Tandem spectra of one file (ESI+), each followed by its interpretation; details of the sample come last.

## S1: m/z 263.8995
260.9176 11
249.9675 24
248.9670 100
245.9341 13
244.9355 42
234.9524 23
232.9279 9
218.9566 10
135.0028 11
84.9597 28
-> Reads as inorganic or metal-containing ion. Retention time: 22 s.

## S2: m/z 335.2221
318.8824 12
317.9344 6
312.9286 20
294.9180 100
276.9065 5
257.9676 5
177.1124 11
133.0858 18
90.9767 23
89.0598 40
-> Fragments with one fitting formula: 133.0858 C6H13O3+, 89.0598 C4H9O2+. Often a marker: 133.0858 (polyethylene glycol unit), 89.0598 (polyethylene glycol unit); isomers are possible. Retention time: 188 s.

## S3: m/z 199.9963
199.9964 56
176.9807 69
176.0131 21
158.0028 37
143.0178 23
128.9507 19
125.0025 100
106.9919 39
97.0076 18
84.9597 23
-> Unassigned. Retention time: 219 s.

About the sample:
Mass spectrometer: Q Exactive
Study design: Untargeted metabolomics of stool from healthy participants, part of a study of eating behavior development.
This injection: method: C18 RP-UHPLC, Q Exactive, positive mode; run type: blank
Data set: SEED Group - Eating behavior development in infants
